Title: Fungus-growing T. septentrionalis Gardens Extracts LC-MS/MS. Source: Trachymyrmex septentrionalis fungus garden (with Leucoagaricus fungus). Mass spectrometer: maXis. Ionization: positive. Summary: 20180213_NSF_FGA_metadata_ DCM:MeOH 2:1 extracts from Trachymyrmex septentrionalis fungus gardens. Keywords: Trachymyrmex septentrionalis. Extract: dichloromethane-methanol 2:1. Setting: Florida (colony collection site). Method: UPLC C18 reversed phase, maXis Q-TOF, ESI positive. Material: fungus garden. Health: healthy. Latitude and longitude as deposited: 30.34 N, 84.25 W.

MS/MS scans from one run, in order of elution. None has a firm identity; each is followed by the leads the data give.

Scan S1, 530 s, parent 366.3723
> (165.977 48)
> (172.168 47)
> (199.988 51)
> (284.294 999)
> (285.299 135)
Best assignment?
Tentative composition C24H48NO+. A better scan would help confirm this. Confidence 0.75.
Peaks:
- 284.294 C18H38NO+ (loss of C6H10)

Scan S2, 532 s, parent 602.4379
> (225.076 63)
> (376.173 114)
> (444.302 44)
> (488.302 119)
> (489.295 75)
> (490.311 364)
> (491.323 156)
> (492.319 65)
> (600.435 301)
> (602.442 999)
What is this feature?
Tentative composition C34H61NNaO6+. A better scan would help confirm this. Confidence 0.76.
Peaks:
- 602.442 C34H61NNaO6+ precursor
- 491.323 C26H46NNaO6+•
- 490.311 C26H45NNaO6+
- 488.302 C26H43NNaO6+
- 376.173 C18H27NNaO6+
- 225.076 C11H13O5+

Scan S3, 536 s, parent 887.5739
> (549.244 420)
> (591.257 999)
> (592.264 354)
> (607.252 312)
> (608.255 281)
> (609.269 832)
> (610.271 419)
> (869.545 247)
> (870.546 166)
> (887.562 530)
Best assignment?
Tentative composition C55H75N4O6+. Likely class: Tetrapyrroles and derivatives. A better scan would help confirm this. Confidence 0.73.
Candidates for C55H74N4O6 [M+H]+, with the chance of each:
- Bacteriochlorophyll B, CC=C1c2cc3[nH]c4c(c3C)C(=O)C(C(=O)OC)c4c3nc(cc4[nH]c(cc(n2)C1C)c(C(C)=O)c4C)C(C)C3CCC(=O)OCC=C(C)CCCC(C)CCCC(C)CCCC(C)C, p=12%
- other, p=88%
Peaks:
- 887.562 C55H75N4O6+ precursor
- 870.546 C55H72N3O6+ (loss of NH3)
- 609.269 C35H37N4O6+
- 607.252 C35H35N4O6+
- 592.264 C35H36N4O5+•
- 591.257 C35H35N4O5+

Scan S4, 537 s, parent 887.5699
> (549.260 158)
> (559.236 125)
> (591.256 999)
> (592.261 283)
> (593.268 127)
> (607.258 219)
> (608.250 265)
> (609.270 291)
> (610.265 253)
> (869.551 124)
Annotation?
Tentative composition C55H75N4O6+.

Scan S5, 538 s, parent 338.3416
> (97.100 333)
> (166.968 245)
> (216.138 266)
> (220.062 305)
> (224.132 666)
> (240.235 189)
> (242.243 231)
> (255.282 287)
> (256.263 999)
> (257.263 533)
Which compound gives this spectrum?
Tentative composition C22H44NO+. Some main peaks are unassigned, so the spectrum may be mixed.

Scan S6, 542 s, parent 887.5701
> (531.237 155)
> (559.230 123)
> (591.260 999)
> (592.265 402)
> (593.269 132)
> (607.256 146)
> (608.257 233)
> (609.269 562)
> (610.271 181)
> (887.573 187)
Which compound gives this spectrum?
Tentative composition C55H75N4O6+. A better scan would help confirm this. Confidence 0.69.
Candidates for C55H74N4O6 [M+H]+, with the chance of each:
- Bacteriochlorophyll B, CC=C1c2cc3[nH]c4c(c3C)C(=O)C(C(=O)OC)c4c3nc(cc4[nH]c(cc(n2)C1C)c(C(C)=O)c4C)C(C)C3CCC(=O)OCC=C(C)CCCC(C)CCCC(C)CCCC(C)C, p=12%
- other, p=88%
Peaks:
- 887.573 C55H75N4O6+ precursor
- 609.269 C35H37N4O6+
- 607.256 C35H35N4O6+
- 591.260 C35H35N4O5+
- 531.237 C33H31N4O3+

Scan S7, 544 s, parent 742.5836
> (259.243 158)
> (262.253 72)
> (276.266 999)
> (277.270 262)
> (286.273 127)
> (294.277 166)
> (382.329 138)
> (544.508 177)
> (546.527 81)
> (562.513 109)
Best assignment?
Tentative composition C42H80NO9+. A better scan would help confirm this.

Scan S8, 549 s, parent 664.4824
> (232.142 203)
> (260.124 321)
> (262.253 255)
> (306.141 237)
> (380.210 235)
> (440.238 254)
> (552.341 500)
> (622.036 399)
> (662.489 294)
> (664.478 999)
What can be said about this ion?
Tentative composition C38H66NO8+. A better scan would help confirm this. Confidence 0.65.
Peaks:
- 664.478 C38H66NO8+ precursor
- 440.238 C23H36O8+•
- 306.141 C24H18+•
- 262.253 C18H32N+

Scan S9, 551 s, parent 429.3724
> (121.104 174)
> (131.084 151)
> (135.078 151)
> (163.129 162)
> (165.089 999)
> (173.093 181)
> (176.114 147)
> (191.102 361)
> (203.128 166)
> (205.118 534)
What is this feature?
The ion is C29H49O2+. Some main peaks are unassigned, so the spectrum may be mixed.

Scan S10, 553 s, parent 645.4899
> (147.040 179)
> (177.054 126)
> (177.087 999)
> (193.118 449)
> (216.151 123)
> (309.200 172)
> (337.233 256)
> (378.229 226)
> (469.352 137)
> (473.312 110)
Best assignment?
Not annotated.

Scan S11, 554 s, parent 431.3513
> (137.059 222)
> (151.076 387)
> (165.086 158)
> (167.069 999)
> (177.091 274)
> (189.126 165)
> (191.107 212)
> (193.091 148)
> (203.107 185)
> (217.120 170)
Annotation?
The ion is C28H47O3+.

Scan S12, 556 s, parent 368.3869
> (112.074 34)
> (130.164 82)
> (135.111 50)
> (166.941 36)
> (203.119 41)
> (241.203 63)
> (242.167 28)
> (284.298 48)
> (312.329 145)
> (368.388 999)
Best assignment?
The ion is C24H50NO+. A better scan would help confirm this.

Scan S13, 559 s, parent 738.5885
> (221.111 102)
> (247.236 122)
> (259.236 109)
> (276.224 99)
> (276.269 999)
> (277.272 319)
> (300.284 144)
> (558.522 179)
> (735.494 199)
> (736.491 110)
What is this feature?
Probably HexCer 37:3;O2, C43H79NO8, as [M+H]+. Confidence 0.87.
Peaks:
- 300.284 C22H36+•
- 276.269 C19H34N+

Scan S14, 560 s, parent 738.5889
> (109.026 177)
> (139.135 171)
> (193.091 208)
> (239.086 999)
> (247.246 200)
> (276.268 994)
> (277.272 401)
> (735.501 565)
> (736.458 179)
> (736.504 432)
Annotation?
Tentative composition C43H80NO8+.

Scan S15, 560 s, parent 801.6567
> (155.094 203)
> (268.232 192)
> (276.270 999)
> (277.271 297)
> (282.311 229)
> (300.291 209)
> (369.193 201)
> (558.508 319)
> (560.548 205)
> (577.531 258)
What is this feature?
C45H89N2O9+; most likely C45H85NO9 as [M+NH4]+. No structure assigned. A better scan would help confirm this. Confidence 0.79.
Peaks:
- 577.531 C36H69N2O3+
- 558.508 C33H68NO5+
- 369.193 C19H29O7+
- 300.291 C18H38NO2+
- 276.270 C19H34N+

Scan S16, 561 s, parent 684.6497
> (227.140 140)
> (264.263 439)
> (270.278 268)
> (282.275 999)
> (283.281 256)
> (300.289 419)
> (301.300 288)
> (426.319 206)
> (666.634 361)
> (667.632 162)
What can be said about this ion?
The ion is C42H86NO5+. Some main peaks are unassigned, so the spectrum may be mixed.

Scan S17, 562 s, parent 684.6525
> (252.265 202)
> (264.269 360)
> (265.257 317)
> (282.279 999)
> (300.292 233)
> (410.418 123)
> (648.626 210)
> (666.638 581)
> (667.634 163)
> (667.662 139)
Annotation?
C42H86NO5+; most likely C42H85NO5 as [M+H]+. No structure assigned. Likely class: Sphingolipids. Confidence 0.83.
Peaks:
- 666.638 C42H84NO4+ (loss of H2O)
- 648.626 C42H82NO3+ (loss of 2 H2O)
- 300.292 C18H38NO2+
- 282.279 C18H36NO+
- 264.269 C18H34N+

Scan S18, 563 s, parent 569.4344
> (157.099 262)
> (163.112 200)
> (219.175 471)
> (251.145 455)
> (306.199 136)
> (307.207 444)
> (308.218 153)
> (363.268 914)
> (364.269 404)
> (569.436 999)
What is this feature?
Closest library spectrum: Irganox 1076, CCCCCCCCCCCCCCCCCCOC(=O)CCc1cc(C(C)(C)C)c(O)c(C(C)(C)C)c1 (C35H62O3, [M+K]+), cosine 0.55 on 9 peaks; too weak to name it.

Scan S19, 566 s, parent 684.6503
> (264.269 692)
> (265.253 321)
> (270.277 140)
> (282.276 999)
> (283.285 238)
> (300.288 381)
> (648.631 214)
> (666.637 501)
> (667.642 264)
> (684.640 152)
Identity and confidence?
The ion is C42H86NO5+. Confidence 1.00.
Peaks:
- 666.637 C42H84NO4+ (loss of H2O)
- 648.631 C42H82NO3+ (loss of 2 H2O)
- 300.288 C18H38NO2+
- 265.253 C18H33O+
- 264.269 C18H34N+

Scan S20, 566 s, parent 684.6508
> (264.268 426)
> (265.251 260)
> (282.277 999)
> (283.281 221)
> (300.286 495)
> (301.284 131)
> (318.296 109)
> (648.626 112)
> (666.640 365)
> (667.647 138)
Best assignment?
Tentatively the lipid Cer 42:0;O4 (C42H85NO5, [M+H]+). Confidence 0.50.
Peaks:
- 666.640 C42H84NO4+ (loss of H2O)
- 648.626 C42H82NO3+ (loss of 2 H2O)
- 282.277 C18H36NO+
- 264.268 C18H34N+

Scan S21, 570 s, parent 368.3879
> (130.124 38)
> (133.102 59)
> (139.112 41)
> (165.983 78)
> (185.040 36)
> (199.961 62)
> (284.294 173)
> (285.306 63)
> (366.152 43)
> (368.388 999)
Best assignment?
Tentative composition C24H50NO+.

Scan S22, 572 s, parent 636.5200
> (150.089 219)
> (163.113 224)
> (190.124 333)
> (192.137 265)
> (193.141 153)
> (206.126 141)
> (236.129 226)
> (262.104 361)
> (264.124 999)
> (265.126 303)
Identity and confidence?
Fragments with one fitting formula: 163.113 C11H15O+.

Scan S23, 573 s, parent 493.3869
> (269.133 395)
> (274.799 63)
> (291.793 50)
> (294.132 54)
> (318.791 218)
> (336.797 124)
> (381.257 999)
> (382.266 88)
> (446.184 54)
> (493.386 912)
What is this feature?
Tentative composition C28H54NaO5+. A better scan would help confirm this. Some main peaks are unassigned, so the spectrum may be mixed.

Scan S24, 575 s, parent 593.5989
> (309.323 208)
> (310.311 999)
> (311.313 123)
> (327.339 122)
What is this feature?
C38H77N2O2+; most likely C38H76N2O2 as [M+H]+. No structure assigned. A better scan would help confirm this. Confidence 0.70.
Candidates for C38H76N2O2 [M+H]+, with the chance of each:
- CCCCCCCCCCCCCCCCCC(=O)NCCNC(=O)CCCCCCCCCCCCCCCCC, p=24%
- CC(C)CCCCCCCCCCCCCCC(=O)NCCNC(=O)CCCCCCCCCCCCCCC(C)C, p=4%
- other, p=72%
Peaks:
- 327.339 C20H43N2O+
- 310.311 C20H40NO+

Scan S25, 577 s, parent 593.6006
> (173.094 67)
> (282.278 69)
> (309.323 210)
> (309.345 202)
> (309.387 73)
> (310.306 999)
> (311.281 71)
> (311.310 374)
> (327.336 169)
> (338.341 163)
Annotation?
Tentative composition C38H77N2O2+. A better scan would help confirm this. Some main peaks are unassigned, so the spectrum may be mixed.

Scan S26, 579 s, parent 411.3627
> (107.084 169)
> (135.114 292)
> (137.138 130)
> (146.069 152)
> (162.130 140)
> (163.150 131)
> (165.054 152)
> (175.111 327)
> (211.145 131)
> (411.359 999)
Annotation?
The ion is C29H47O+. A better scan would help confirm this. Some main peaks are unassigned, so the spectrum may be mixed.

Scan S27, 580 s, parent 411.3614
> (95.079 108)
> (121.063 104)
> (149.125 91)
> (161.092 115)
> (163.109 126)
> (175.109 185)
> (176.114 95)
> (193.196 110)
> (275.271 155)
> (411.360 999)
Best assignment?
The ion is C29H47O+. A better scan would help confirm this.

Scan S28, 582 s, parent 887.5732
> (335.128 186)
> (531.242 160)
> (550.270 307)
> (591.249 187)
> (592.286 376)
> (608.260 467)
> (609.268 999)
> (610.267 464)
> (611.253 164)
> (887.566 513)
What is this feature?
Tentative composition C55H75N4O6+. A better scan would help confirm this. Confidence 0.72.
Candidates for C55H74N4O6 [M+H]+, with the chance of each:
- Bacteriochlorophyll B, CC=C1c2cc3[nH]c4c(c3C)C(=O)C(C(=O)OC)c4c3nc(cc4[nH]c(cc(n2)C1C)c(C(C)=O)c4C)C(C)C3CCC(=O)OCC=C(C)CCCC(C)CCCC(C)CCCC(C)C, p=9%
- C=Cc1c2[nH]c(c1C)C=C1NC(=C3c4[nH]c(c(C)c4C(=O)C3C(=O)OC)C=c3[nH]c(c(C=O)c3CC)=C2)C(CCC(=O)OCC=C(C)CCCC(C)CCCC(C)CCCC(C)C)C1C, p=4%
- other, p=87%
Peaks:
- 887.566 C55H75N4O6+ precursor
- 609.268 C35H37N4O6+
- 608.260 C35H36N4O6+•
- 592.286 C38H40O6+•
- 591.249 C36H35N2O6+
- 550.270 C34H36N3O4+
- 531.242 C33H31N4O3+

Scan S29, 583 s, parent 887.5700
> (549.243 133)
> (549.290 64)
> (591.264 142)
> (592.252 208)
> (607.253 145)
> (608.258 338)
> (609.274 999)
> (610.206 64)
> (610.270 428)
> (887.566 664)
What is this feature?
Tentative composition C55H75N4O6+. Likely class: Tetrapyrroles and derivatives. Confidence 0.58.
Candidates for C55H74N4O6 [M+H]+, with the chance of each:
- Bacteriochlorophyll B, CC=C1c2cc3[nH]c4c(c3C)C(=O)C(C(=O)OC)c4c3nc(cc4[nH]c(cc(n2)C1C)c(C(C)=O)c4C)C(C)C3CCC(=O)OCC=C(C)CCCC(C)CCCC(C)CCCC(C)C, p=18%
- C=Cc1c(=CO)c2cc3nc(c4c5nc(cc6[nH]c(cc1[nH]2)c(C)c6CC)=C(C)C5=C(O)C4C(=O)OC)C(CCC(=O)OCC=C(C)CCCC(C)CCCC(C)CCCC(C)C)C3C, p=4%
- C=Cc1c2[nH]c(c1C)C=C1NC(=C3c4[nH]c(c(C)c4C(=O)C3C(=O)OC)C=c3[nH]c(c(C=O)c3CC)=C2)C(CCC(=O)OCC=C(C)CCCC(C)CCCC(C)CCCC(C)C)C1C, p=4%
- other, p=74%
Peaks:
- 887.566 C55H75N4O6+ precursor
- 609.274 C35H37N4O6+
- 607.253 C35H35N4O6+
- 591.264 C35H35N4O5+
- 549.290 C34H37N4O3+

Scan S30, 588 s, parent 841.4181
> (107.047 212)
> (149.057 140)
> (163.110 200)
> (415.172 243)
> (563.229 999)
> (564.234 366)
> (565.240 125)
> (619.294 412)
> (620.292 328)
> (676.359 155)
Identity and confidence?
Tentative composition C49H61O12+. A better scan would help confirm this. Confidence 0.75.
Candidates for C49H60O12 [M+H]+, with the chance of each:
- CC(C)(C)c1cc(CCC(=O)OCC(COC(=O)CCc2ccc(O)cc2)(COC(=O)CCc2ccc(O)cc2)COC(=O)CCc2ccc(O)cc2)cc(C(C)(C)C)c1O, p=14%
- other, p=86%
Peaks:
- 619.294 C36H43O9+
- 563.229 C32H35O9+
- 415.172 C30H23O2+

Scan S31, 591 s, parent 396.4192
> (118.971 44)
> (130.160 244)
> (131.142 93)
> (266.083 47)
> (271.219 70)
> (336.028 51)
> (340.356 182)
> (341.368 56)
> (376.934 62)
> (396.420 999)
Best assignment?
Tentative composition C26H54NO+.

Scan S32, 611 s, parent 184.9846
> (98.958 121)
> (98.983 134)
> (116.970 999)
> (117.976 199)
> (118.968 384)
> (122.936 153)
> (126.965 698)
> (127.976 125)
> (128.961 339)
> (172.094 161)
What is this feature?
Likely inorganic or metal-containing ion. Confidence 0.80.

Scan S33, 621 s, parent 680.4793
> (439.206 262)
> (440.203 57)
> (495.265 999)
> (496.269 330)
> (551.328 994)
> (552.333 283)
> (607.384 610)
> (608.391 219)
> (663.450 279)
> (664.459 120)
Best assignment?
Tentative composition C42H67NO4P+. Likely class: Organic phosphoric acids and derivatives. Confidence 0.86.
Peaks:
- 664.459 C42H65O4P+•
- 663.450 C42H64O4P+ (loss of NH3)
- 608.391 C37H55NO4P+ (loss of C5H12)
- 551.328 C34H48O4P+
- 495.265 C30H40O4P+
- 439.206 C26H32O4P+

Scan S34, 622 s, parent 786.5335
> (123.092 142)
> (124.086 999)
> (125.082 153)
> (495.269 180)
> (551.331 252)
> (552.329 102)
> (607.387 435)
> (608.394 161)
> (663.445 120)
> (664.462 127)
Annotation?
Fragments with one fitting formula: 123.092 C7H11N2+.
